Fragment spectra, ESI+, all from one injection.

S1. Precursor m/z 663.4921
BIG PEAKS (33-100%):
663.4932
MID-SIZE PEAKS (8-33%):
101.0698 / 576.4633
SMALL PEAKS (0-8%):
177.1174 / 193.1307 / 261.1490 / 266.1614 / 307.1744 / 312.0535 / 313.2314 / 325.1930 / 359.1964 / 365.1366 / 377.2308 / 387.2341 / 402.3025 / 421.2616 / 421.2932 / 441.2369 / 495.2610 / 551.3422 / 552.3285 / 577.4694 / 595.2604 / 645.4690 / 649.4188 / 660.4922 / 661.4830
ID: Best ion formula, uncertain: C36H68N2NaO7+. A better scan would help confirm this. RT 552 s.

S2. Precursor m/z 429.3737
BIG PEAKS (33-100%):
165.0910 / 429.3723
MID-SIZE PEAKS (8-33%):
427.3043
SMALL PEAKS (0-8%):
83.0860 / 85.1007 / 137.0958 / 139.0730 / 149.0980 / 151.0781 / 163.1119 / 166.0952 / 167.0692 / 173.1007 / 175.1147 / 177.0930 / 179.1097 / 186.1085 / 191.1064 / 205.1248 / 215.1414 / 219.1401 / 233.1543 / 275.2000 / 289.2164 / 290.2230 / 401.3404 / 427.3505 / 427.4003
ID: The ion is C29H49O2+. A better scan would help confirm this. (p = 0.97). RT 553 s.
Peak formulas, by exact mass: m/z 429.3723 precursor | m/z 401.3404 C27H45O2+ | m/z 289.2164 C19H29O2+ | m/z 233.1543 C15H21O2+ | m/z 191.1064 C12H15O2+ | m/z 165.0910 C10H13O2+ | m/z 163.1119 C11H15O+ | m/z 137.0958 C9H13O+

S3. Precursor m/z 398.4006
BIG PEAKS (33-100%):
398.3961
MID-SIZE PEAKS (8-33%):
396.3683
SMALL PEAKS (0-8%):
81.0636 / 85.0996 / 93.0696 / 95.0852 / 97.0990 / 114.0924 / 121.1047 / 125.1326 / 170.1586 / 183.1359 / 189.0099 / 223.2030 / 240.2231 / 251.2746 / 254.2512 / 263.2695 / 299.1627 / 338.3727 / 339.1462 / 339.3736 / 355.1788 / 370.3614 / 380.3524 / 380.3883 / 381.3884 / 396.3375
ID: Low-mass fragments fit 125.1326 C9H17+, 95.0852 C7H11+, 93.0696 C7H9+. RT 553 s.

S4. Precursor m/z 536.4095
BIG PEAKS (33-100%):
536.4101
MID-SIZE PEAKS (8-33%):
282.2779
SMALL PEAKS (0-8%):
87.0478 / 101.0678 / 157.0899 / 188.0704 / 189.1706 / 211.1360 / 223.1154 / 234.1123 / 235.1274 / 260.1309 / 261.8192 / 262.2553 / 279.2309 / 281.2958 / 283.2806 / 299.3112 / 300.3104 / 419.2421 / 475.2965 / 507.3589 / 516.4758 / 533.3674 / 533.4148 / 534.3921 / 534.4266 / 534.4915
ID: Best ion formula, uncertain: C35H54NO3+. A better scan would help confirm this. RT 553 s.

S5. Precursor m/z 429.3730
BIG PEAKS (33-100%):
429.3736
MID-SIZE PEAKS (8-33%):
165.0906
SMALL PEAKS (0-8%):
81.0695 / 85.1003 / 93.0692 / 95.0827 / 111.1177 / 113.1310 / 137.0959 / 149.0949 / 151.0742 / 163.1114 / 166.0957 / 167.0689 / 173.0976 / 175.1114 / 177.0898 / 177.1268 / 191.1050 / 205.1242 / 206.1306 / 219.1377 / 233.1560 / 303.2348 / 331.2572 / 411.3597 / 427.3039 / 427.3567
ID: The ion is C29H49O2+. A better scan would help confirm this. (p = 0.97). RT 554 s.
Peak formulas, by exact mass: m/z 429.3736 precursor | m/z 219.1377 C14H19O2+ | m/z 177.1268 C12H17O+ | m/z 175.1114 C12H15O+ | m/z 165.0906 C10H13O2+ | m/z 163.1114 C11H15O+ | m/z 137.0959 C9H13O+ | m/z 85.1003 C6H13+ | m/z 81.0695 C6H9+

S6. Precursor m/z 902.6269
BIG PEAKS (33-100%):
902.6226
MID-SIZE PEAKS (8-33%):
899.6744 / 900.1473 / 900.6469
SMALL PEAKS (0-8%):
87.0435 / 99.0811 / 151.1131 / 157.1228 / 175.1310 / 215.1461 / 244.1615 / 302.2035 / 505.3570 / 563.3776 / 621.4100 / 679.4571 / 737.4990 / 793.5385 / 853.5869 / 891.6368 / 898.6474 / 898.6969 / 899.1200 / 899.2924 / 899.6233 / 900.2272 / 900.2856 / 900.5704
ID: Low-mass fragments fit 157.1228 C9H17O2+, 99.0811 C6H11O+, 87.0435 C4H7O2+. RT 555 s.

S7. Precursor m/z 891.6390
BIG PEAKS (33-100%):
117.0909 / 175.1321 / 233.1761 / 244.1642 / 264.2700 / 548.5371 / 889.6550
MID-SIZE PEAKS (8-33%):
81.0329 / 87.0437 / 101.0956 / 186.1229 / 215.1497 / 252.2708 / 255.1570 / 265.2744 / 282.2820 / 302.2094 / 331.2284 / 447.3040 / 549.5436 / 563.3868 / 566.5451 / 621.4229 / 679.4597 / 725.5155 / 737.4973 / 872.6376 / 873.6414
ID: Low-mass fragments fit 117.0909 C6H13O2+, 87.0437 C4H7O2+. RT 555 s.

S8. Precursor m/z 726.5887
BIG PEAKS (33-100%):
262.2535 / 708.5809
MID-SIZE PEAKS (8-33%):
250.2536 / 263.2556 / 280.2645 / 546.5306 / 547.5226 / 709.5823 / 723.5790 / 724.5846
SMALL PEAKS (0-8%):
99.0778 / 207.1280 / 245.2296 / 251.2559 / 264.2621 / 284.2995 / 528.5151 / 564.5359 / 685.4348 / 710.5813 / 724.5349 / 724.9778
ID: A weak lead: HexCer 36:2;O2, C42H79NO8, [M+H]+. (p = 0.61). RT 555 s.
Peak formulas, by exact mass: m/z 708.5809 C42H78NO7+ | m/z 564.5359 C36H70NO3+ | m/z 547.5226 C40H67+ | m/z 528.5151 C36H66NO+ | m/z 280.2645 C18H34NO+ | m/z 262.2535 C18H32N+ | m/z 250.2536 C17H32N+

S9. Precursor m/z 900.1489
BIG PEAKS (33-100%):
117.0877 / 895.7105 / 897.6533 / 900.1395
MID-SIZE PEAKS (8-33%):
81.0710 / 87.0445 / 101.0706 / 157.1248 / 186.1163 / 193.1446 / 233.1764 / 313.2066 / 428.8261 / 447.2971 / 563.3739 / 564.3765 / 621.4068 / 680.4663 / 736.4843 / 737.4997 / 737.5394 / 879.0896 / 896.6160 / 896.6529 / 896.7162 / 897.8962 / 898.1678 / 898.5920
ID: Low-mass fragments fit 101.0706 C4H9N2O+, 87.0445 C4H7O2+. RT 555 s.

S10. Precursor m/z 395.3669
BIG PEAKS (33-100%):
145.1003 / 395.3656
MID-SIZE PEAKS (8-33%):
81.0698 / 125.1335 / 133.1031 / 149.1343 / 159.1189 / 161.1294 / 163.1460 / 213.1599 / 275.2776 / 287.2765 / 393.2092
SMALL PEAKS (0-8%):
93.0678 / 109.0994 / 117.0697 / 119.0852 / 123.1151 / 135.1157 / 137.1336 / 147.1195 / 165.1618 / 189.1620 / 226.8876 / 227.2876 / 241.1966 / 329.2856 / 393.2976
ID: Best ion formula, uncertain: C29H47+. RT 555 s.

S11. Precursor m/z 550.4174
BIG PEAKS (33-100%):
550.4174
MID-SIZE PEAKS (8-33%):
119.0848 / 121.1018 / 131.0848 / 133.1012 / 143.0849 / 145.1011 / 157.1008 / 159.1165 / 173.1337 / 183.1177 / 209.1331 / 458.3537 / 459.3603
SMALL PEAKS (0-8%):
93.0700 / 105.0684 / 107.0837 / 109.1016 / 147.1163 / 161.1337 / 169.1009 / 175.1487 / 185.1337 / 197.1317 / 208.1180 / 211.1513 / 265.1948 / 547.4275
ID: Low-mass fragments fit 169.1009 C13H13+, 159.1165 C12H15+, 157.1008 C12H13+, 147.1163 C11H15+, 145.1011 C11H13+, 143.0849 C11H11+, 133.1012 C10H13+, 121.1018 C9H13+, 109.1016 C8H13+, 93.0700 C7H9+. RT 555 s.

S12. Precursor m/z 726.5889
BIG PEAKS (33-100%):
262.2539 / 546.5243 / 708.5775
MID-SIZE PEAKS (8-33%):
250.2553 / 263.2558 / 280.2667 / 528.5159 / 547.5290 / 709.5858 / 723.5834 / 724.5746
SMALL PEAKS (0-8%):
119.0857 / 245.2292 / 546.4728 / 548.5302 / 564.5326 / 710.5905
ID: A weak lead: HexCer 36:2;O2, C42H79NO8, [M+H]+. (p = 0.63). RT 556 s.
Peak formulas, by exact mass: m/z 709.5858 C42H79NO7+• | m/z 708.5775 C42H78NO7+ | m/z 546.5243 C36H68NO2+ | m/z 546.4728 C31H64NO6+ | m/z 528.5159 C36H66NO+ | m/z 262.2539 C18H32N+

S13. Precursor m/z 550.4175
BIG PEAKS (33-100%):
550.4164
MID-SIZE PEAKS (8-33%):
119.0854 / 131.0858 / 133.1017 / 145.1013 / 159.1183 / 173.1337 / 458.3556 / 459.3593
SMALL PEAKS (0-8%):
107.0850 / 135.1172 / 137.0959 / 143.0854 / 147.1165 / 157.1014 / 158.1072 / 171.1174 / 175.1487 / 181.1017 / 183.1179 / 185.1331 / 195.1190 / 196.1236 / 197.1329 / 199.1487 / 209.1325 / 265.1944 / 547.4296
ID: Low-mass fragments fit 171.1174 C13H15+, 157.1014 C12H13+, 147.1165 C11H15+, 145.1013 C11H13+, 143.0854 C11H11+, 135.1172 C10H15+, 133.1017 C10H13+, 131.0858 C10H11+, 119.0854 C9H11+, 107.0850 C8H11+. RT 556 s.

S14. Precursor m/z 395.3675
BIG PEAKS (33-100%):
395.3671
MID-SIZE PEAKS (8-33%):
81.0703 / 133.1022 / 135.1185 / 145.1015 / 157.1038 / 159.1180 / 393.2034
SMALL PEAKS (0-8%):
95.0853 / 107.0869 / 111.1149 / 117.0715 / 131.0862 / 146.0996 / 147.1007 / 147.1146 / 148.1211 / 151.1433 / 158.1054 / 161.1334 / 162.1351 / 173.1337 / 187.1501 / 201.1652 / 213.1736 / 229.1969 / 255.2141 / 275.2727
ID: The ion is C29H47+. RT 557 s.

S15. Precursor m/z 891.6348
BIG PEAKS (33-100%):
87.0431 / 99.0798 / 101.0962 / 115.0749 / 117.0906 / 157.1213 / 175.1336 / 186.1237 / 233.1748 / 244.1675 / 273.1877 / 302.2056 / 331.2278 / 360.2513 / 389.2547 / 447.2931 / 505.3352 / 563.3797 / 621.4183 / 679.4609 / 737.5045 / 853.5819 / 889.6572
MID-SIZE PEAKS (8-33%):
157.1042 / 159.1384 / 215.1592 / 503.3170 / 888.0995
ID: Low-mass fragments fit 159.1384 C9H19O2+, 101.0962 C6H13O+. RT 557 s.

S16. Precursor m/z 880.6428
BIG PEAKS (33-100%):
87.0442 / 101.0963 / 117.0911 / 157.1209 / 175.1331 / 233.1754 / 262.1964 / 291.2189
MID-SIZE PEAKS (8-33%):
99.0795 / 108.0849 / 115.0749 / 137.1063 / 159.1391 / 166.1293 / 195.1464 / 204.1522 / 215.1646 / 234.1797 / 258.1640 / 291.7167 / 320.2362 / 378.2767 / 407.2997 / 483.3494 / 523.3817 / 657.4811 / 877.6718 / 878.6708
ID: Low-mass fragments fit 117.0911 C6H13O2+, 101.0963 C6H13O+, 87.0442 C4H7O2+. RT 559 s.

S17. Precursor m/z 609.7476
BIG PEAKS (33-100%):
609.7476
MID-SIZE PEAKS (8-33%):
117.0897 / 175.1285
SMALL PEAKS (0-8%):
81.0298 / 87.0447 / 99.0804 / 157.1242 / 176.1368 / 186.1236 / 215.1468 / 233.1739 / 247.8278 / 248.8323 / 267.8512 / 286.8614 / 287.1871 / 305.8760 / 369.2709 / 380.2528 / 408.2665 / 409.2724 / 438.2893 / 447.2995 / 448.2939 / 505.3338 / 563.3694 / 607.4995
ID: Low-mass fragments fit 99.0804 C6H11O+, 87.0447 C4H7O2+. RT 559 s.

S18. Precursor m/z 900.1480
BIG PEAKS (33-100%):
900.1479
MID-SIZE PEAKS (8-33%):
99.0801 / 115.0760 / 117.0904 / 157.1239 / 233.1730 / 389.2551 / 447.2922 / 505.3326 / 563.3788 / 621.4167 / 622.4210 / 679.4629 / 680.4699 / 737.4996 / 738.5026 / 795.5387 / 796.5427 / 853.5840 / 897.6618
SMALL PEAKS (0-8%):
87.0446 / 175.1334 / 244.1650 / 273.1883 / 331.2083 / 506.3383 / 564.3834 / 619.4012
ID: Low-mass fragments fit 115.0760 C6H11O2+, 87.0446 C4H7O2+. RT 560 s.

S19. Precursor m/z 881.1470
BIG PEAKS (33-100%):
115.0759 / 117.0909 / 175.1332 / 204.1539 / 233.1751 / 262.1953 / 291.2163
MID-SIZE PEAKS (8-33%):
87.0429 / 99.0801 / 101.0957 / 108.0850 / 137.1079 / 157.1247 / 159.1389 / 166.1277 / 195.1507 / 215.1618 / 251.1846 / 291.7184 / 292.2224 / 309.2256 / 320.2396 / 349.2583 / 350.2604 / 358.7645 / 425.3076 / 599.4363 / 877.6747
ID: Low-mass fragments fit 137.1079 C8H13N2+, 117.0909 C6H13O2+, 115.0759 C6H11O2+. RT 560 s.

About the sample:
Species: Homo sapiens
MS platform: maXis
Sample: material: feces
Title: Danone fermentation study
